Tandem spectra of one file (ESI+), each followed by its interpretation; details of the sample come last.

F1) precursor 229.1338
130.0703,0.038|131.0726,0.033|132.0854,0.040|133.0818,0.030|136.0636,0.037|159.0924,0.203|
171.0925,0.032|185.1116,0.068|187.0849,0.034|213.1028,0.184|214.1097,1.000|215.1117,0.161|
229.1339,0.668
Likely formula C14H16N2O ([M+H]+, ion C14H17N2O+). This scan alone may not settle the call. Estimated probability 0.84. Retention time: 6.8 min.
Candidates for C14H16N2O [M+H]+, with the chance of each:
Aureusimine B, CC(C)c1ncc(Cc2ccccc2)[nH]c1=O, p=25%
something else, p=75%
Annotated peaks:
213.1028 C13H13N2O+ (loss of CH4)
214.1097 C13H14N2O+•
229.1339 C14H17N2O+ (precursor)

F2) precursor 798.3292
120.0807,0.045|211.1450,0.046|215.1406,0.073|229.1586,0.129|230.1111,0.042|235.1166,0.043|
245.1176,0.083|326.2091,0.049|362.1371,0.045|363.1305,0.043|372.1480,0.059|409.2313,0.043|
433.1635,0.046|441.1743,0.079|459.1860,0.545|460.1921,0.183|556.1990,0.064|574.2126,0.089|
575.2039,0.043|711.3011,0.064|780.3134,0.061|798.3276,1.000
Likely formula C35H49N7O13 ([M+Na]+, ion C35H49N7NaO13+). Class: Polypeptides. Another ion of the same compound would help confirm this. Estimated probability 0.86. Retention time: 7.0 min.
Annotated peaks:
120.0807 C8H10N+
215.1406 C13H20NaO+
229.1586 C16H21O+
245.1176 C15H17O3+
780.3134 C35H47N7NaO12+ (loss of H2O)
798.3276 C35H49N7NaO13+ (precursor)

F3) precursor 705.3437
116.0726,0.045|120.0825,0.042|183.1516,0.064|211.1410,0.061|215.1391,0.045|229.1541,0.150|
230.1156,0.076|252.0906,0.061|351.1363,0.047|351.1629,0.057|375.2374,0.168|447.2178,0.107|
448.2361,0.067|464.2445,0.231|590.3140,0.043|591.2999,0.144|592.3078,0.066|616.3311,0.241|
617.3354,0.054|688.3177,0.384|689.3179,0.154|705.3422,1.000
Losses from the precursor: NH3 to 688.3177. Retention time: 6.9 min.

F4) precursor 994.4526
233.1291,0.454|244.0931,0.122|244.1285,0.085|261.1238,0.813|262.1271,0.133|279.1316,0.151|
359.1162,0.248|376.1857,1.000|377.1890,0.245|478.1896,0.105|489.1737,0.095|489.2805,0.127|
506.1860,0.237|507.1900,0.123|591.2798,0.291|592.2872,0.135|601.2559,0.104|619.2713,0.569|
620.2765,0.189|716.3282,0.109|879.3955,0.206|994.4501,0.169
Best ion formula, uncertain: C47H64N9O15+. Estimated probability 0.61. Retention time: 6.8 min.
Annotated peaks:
233.1291 C13H17N2O2+
261.1238 C14H17N2O3+
994.4501 C47H64N9O15+ (precursor)

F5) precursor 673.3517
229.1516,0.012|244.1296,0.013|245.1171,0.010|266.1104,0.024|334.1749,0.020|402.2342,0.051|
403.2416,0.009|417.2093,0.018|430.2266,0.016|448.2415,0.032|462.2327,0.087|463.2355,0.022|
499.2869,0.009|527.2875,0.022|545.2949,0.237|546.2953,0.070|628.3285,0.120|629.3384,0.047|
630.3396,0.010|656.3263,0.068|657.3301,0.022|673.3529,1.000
Likely formula C31H50N6O9 ([M+Na]+, ion C31H50N6NaO9+). Estimated probability 0.77. Retention time: 6.9 min.
Annotated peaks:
229.1516 C9H22N2NaO3+
245.1171 C15H17O3+
266.1104 C10H17N3NaO4+
527.2875 C28H39N4O6+ (loss of C3H11N2NaO3)
628.3285 C30H47N5NaO8+ (loss of CH3NO)
629.3384 C30H48N5NaO8+•
656.3263 C31H47N5NaO9+ (loss of NH3)
673.3529 C31H50N6NaO9+ (precursor)

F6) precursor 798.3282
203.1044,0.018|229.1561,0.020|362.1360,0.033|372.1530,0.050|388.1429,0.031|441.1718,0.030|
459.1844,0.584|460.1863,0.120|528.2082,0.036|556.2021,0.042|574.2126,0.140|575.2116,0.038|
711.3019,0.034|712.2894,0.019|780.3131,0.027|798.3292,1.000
Likely formula C35H49N7O13 ([M+Na]+, ion C35H49N7NaO13+). Another ion of the same compound would help confirm this. Estimated probability 0.86. Retention time: 7.1 min.
Annotated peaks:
780.3131 C35H47N7NaO12+ (loss of H2O)
798.3292 C35H49N7NaO13+ (precursor)

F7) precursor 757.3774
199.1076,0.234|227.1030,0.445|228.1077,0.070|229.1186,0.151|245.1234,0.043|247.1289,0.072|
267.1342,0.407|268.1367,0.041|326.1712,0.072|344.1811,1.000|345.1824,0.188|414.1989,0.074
Best ion formula, uncertain: C37H53N6O11+. Estimated probability 0.78. Retention time: 6.8 min.
Annotated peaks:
199.1076 C9H15N2O3+
245.1234 C9H17N4O4+
344.1811 C15H26N3O6+

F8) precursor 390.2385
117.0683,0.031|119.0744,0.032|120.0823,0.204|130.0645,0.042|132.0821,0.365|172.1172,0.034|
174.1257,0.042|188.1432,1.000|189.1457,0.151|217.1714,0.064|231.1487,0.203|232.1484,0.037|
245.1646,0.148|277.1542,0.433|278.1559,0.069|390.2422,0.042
Best ion formula, uncertain: C21H32N3O4+. Estimated probability 0.78. Retention time: 6.6 min.
Annotated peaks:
130.0645 C9H8N+
188.1432 C13H18N+
231.1487 C14H19N2O+ (loss of C7H13NO3)
245.1646 C15H21N2O+ (loss of C6H11NO3)
277.1542 C15H21N2O3+ (loss of C6H11NO)

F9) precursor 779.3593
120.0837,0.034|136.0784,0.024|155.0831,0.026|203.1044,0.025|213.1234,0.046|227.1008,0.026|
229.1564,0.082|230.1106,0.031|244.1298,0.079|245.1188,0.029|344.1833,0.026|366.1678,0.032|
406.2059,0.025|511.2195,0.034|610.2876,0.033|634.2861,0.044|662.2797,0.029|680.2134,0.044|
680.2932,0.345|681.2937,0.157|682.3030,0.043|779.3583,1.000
Best ion formula, uncertain: C37H52N6NaO11+. Another ion of the same compound would help confirm this. Estimated probability 0.70. Retention time: 6.8 min.
Annotated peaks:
229.1564 C14H22NaO+
230.1106 C7H17N3NaO4+
680.2932 C34H42N5O10+ (loss of C3H10NNaO)
779.3583 C37H52N6NaO11+ (precursor)

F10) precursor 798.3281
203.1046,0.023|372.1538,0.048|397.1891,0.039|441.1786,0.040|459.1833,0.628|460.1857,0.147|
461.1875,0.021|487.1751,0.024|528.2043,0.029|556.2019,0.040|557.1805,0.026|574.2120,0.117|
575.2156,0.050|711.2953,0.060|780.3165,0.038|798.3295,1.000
Likely formula C35H49N7O13 ([M+Na]+, ion C35H49N7NaO13+). Class: Polypeptides. Another ion of the same compound would help confirm this. Estimated probability 0.87. Retention time: 7.1 min.
Annotated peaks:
780.3165 C35H47N7NaO12+ (loss of H2O)
798.3295 C35H49N7NaO13+ (precursor)

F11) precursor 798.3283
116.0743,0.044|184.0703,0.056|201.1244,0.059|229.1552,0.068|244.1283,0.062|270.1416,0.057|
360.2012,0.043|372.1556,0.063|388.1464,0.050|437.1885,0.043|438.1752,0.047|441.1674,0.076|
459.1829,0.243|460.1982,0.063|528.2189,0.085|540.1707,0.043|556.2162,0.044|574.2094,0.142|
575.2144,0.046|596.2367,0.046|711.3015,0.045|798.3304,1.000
Likely formula C35H49N7O13 ([M+Na]+, ion C35H49N7NaO13+). Another ion of the same compound would help confirm this. Estimated probability 0.75. Retention time: 7.7 min.
Annotated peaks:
184.0703 C7H10N3O3+
201.1244 C12H18NaO+
798.3304 C35H49N7NaO13+ (precursor)

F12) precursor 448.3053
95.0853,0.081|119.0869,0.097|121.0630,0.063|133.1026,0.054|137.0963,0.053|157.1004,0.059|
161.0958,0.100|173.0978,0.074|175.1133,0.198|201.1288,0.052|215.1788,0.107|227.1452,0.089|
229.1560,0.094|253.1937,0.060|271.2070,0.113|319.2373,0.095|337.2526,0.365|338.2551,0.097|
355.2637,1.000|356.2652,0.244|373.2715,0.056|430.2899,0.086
The ion is C26H42NO5+. Class: Steroids and steroid derivatives. This scan alone may not settle the call. Estimated probability 0.98. Retention time: 7.7 min.
Annotated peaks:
95.0853 C7H11+
137.0963 C9H13O+
157.1004 C12H13+
161.0958 C11H13O+
215.1788 C16H23+
253.1937 C19H25+ (loss of C7H17NO5)
337.2526 C24H33O+ (loss of C2H9NO4)
355.2637 C24H35O2+ (loss of C2H7NO3)
373.2715 C24H37O3+ (loss of C2H5NO2)

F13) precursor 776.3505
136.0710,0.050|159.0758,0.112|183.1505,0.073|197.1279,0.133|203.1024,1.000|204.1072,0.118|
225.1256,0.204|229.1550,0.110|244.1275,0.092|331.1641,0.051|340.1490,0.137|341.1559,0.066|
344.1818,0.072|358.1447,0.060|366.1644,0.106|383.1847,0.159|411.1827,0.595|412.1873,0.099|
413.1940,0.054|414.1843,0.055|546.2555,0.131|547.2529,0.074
Likely formula C35H49N7O13 ([M+H]+, ion C35H50N7O13+). Class: Polypeptides. Estimated probability 0.86. Retention time: 7.7 min.
Annotated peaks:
136.0710 C3H10N3O3+
159.0758 C6H11N2O3+
197.1279 C10H17N2O2+
225.1256 C16H17O+
229.1550 C11H21N2O3+
244.1275 C10H18N3O4+

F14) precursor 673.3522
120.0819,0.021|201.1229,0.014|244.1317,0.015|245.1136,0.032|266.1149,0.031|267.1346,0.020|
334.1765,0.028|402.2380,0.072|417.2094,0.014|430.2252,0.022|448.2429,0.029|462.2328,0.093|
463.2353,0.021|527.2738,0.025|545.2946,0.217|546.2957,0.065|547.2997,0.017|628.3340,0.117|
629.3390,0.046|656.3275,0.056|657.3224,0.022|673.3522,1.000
Likely formula C31H50N6O9 ([M+Na]+, ion C31H50N6NaO9+). Estimated probability 0.76. Retention time: 6.9 min.
Annotated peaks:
201.1229 C9H17N2O3+
244.1317 C15H18NO2+
266.1149 C15H17NNaO2+
430.2252 C16H33N5NaO7+
656.3275 C31H47N5NaO9+ (loss of NH3)
657.3224 C30H46N6NaO9+ (loss of CH4)
673.3522 C31H50N6NaO9+ (precursor)

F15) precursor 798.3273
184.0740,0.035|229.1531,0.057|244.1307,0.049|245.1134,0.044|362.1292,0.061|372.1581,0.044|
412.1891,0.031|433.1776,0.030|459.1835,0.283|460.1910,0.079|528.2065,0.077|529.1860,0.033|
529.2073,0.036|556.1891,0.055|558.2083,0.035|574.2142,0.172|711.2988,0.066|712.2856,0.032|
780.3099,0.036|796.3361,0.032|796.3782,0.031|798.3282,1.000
Likely formula C35H49N7O13 ([M+Na]+, ion C35H49N7NaO13+). Class: Polypeptides. Another ion of the same compound would help confirm this. Estimated probability 0.89. Retention time: 7.7 min.
Annotated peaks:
229.1531 C11H21N2O3+
711.2988 C34H43N6O11+ (loss of CH6NNaO2)
712.2856 C31H43N7NaO11+ (loss of C4H6O2)
780.3099 C35H47N7NaO12+ (loss of H2O)
798.3282 C35H49N7NaO13+ (precursor)

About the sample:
Source: Cutibacterium acnes
Instrument: maXis
Study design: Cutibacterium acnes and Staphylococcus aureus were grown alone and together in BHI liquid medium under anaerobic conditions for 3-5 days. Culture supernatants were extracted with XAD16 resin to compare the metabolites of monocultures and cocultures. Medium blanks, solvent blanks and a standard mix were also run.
Run details: medium: BHI liquid medium; method: C18 reversed phase, ESI positive, maXis Q-TOF; strain: KPA171202; material: culture supernatant XAD16 extract; treatment: monoculture; setting: anaerobic culture
Dataset: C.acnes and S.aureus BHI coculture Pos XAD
